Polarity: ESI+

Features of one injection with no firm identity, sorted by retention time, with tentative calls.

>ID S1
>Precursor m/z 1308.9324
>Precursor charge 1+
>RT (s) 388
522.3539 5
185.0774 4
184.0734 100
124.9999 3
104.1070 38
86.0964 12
Small ions: 104.1070 C5H14NO+, 86.0964 C5H12N+.

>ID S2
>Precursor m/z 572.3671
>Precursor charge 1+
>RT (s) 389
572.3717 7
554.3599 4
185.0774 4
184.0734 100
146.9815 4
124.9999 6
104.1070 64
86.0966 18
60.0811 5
A weak lead: LPC 22:4, C30H54NO7P, [M+H]+.
Annotated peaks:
m/z 60.0811 C3H10N+
m/z 86.0966 C5H12N+
m/z 104.1070 C5H14NO+
m/z 124.9999 C2H6O4P+
m/z 184.0734 C5H15NO4P+
m/z 572.3717 C30H55NO7P+ precursor

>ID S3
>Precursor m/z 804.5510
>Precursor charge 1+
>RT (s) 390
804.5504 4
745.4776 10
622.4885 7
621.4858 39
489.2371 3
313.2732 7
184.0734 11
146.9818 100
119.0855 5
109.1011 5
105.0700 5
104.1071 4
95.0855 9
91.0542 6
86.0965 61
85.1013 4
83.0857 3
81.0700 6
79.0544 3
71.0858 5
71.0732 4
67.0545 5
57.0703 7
A weak lead: PC 36:4, C44H80NO8P, [M+Na]+.
Annotated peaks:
m/z 57.0703 C4H9+
m/z 67.0545 C5H7+
m/z 71.0858 C5H11+
m/z 81.0700 C6H9+
m/z 86.0965 C5H12N+
m/z 91.0542 C7H7+
m/z 95.0855 C7H11+
m/z 105.0700 C8H9+
m/z 109.1011 C8H13+
m/z 119.0855 C9H11+
m/z 146.9818 C2H5NaO4P+
m/z 313.2732 C19H37O3+
m/z 745.4776 C41H71NaO8P+ (loss of C3H9N)
m/z 804.5504 C44H80NNaO8P+ precursor

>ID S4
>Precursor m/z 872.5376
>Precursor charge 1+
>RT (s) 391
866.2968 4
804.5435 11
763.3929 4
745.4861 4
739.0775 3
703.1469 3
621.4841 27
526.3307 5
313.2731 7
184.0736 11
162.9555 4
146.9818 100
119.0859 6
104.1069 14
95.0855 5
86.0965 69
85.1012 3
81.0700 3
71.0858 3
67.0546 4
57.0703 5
Small ions: 119.0859 C9H11+, 104.1069 C5H14NO+, 95.0855 C7H11+, 86.0965 C5H12N+.

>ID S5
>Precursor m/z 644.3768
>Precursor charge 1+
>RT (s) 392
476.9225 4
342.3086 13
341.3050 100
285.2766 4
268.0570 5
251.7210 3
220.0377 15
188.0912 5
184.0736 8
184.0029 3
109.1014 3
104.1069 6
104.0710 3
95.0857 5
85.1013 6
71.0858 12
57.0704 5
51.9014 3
Likely formula C29H58NO12P ([M+H]+, ion C29H59NO12P+). Likely class: Glycerophospholipids.
Annotated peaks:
m/z 57.0704 C4H9+
m/z 71.0858 C5H11+
m/z 85.1013 C6H13+
m/z 95.0857 C7H11+
m/z 104.1069 C5H14NO+
m/z 184.0736 C5H15NO4P+
m/z 188.0912 C8H14NO4+
m/z 220.0377 C7H11NO5P+
m/z 268.0570 C8H15NO7P+
m/z 341.3050 C21H41O3+
Ranked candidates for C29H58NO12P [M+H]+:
CCCCCCCCCCCCCCCCCC(=O)OCC(O)COP(=O)(O)OCCNCC1(O)OCC(O)C(O)C1O (0.11)
CCCCCCCCCCCCCCCCCC(=O)OC(CO)COP(=O)(O)OCCNCC1(O)OCC(O)C(O)C1O (0.07)
other (0.82)

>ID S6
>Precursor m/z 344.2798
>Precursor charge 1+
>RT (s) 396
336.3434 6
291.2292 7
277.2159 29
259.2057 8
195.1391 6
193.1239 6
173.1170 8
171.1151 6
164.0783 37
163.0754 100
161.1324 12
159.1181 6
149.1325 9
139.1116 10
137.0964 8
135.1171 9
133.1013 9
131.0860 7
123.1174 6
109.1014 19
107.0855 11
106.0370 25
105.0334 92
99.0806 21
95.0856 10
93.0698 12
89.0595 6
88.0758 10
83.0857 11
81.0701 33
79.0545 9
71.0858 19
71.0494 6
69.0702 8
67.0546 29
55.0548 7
The ion is C19H38NO4+. A better scan would help confirm this.
Annotated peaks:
m/z 55.0548 C4H7+
m/z 67.0546 C5H7+
m/z 69.0702 C5H9+
m/z 71.0494 C4H7O+
m/z 71.0858 C5H11+
m/z 79.0545 C6H7+
m/z 81.0701 C6H9+
m/z 83.0857 C6H11+
m/z 88.0758 C4H10NO+
m/z 93.0698 C7H9+
m/z 95.0856 C7H11+
m/z 99.0806 C6H11O+
m/z 105.0334 C7H5O+
m/z 107.0855 C8H11+
m/z 109.1014 C8H13+
m/z 123.1174 C9H15+
m/z 131.0860 C10H11+
m/z 133.1013 C10H13+
m/z 135.1171 C10H15+
m/z 137.0964 C9H13O+
m/z 139.1116 C9H15O+
m/z 149.1325 C11H17+
m/z 161.1324 C12H17+
m/z 163.0754 C10H11O2+
m/z 173.1170 C9H17O3+
m/z 259.2057 C18H27O+ (loss of CH11NO3)
m/z 277.2159 C18H29O2+ (loss of CH9NO2)

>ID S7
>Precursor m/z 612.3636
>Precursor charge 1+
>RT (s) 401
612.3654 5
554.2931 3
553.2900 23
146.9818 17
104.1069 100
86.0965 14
Probably PC 22:2, C30H56NO8P, as [M+Na]+.
Annotated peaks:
m/z 86.0965 C5H12N+
m/z 104.1069 C5H14NO+
m/z 146.9818 C2H5NaO4P+
m/z 553.2900 C27H47NaO8P+ (loss of C3H9N)
m/z 612.3654 C30H56NNaO8P+ precursor

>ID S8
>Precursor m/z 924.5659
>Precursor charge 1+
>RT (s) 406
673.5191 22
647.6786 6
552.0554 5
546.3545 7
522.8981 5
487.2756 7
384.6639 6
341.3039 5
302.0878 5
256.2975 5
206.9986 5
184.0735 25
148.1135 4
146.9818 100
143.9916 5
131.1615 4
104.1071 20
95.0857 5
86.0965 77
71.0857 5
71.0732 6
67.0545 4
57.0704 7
Small ions: 104.1071 C5H14NO+, 86.0965 C5H12N+, 71.0857 C5H11+, 57.0704 C4H9+.

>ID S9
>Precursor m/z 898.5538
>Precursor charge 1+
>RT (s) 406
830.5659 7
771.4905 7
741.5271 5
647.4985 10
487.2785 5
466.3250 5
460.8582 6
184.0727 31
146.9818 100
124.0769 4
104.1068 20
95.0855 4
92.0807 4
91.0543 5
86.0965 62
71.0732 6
Small ions: 104.1068 C5H14NO+, 91.0543 C7H7+, 86.0965 C5H12N+.

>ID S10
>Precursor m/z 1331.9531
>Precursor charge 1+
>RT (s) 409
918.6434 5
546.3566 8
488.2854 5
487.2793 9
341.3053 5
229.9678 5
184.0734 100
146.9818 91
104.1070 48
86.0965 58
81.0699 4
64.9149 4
Small ions: 104.1070 C5H14NO+, 86.0965 C5H12N+.

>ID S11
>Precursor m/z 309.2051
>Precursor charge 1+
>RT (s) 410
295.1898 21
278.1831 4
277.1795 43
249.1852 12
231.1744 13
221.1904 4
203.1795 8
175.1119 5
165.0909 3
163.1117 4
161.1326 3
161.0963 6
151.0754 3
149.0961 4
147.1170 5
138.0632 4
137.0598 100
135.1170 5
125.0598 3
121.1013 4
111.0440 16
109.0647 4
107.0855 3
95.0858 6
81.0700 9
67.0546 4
Likely formula C18H28O4 ([M+H]+, ion C18H29O4+).
Annotated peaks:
m/z 81.0700 C6H9+
m/z 95.0858 C7H11+
m/z 111.0440 C6H7O2+
m/z 121.1013 C9H13+
m/z 135.1170 C10H15+
m/z 137.0598 C8H9O2+
m/z 147.1170 C11H15+
m/z 149.0961 C10H13O+
m/z 161.0963 C11H13O+
m/z 163.1117 C11H15O+
m/z 175.1119 C12H15O+
m/z 203.1795 C15H23+
m/z 231.1744 C16H23O+ (loss of C2H6O3)
m/z 249.1852 C16H25O2+ (loss of C2H4O2)
m/z 277.1795 C17H25O3+ (loss of CH4O)
m/z 295.1898 C17H27O4+ (loss of CH2)

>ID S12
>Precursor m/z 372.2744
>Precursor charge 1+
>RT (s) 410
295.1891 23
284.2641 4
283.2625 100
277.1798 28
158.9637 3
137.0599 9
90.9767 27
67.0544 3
Tentative composition C20H38NO5+.
Annotated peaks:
m/z 137.0599 C8H9O2+
m/z 277.1798 C17H25O3+ (loss of C3H13NO2)
m/z 283.2625 C18H35O2+ (loss of C2H3NO3)
m/z 295.1891 C17H27O4+ (loss of C3H11NO)
Ranked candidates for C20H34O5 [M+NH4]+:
PGD1, CCCCCC(O)C=CC1C(=O)CC(O)C1CCCCCCC(=O)O (0.12)
other (0.88)

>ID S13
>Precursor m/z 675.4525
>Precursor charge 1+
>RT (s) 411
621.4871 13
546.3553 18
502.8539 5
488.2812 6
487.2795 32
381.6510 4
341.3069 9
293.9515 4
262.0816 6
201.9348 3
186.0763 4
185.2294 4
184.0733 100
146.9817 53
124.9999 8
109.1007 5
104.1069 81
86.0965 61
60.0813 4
Small ions: 104.1069 C5H14NO+, 86.0965 C5H12N+.

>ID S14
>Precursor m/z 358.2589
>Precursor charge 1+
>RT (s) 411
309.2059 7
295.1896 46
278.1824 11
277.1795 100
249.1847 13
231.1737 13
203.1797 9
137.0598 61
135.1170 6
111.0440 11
[M+NH4]+ of C19H32O5; a weak lead is COC(=O)CCCCCCCCCCC1(OC)OC(=O)C(C)=C1C or something close to it.
Annotated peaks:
m/z 111.0440 C6H7O2+
m/z 135.1170 C10H15+
m/z 137.0598 C8H9O2+
m/z 231.1737 C16H23O+
m/z 249.1847 C16H25O2+
m/z 277.1795 C17H25O3+ (loss of C2H11NO2)
m/z 295.1896 C17H27O4+ (loss of C2H9NO)
m/z 309.2059 C18H29O4+ (loss of CH7NO)
Ranked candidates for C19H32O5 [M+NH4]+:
COC(=O)CCCCCCCCCCC1(OC)OC(=O)C(C)=C1C (0.60)
COC1(OC)CC(=O)C(CCCCCCCCCCO)=C(C)C1=O (0.04)
other (0.36)

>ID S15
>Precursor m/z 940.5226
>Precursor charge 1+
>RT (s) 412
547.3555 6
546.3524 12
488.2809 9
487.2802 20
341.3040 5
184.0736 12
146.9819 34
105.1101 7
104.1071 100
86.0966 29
Small ions: 104.1071 C5H14NO+, 86.0966 C5H12N+.

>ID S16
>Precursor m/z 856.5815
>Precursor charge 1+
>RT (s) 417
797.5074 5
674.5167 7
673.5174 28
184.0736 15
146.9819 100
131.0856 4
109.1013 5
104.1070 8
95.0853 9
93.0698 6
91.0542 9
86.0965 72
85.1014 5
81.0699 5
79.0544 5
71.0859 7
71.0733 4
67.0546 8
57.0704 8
Probably PC 40:6, C48H84NO8P, as [M+Na]+.
Annotated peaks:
m/z 57.0704 C4H9+
m/z 67.0546 C5H7+
m/z 71.0859 C5H11+
m/z 79.0544 C6H7+
m/z 81.0699 C6H9+
m/z 85.1014 C6H13+
m/z 86.0965 C5H12N+
m/z 91.0542 C7H7+
m/z 93.0698 C7H9+
m/z 95.0853 C7H11+
m/z 104.1070 C5H14NO+
m/z 109.1013 C8H13+
m/z 131.0856 C10H11+
m/z 146.9819 C2H5NaO4P+
m/z 797.5074 C45H75NaO8P+ (loss of C3H9N)
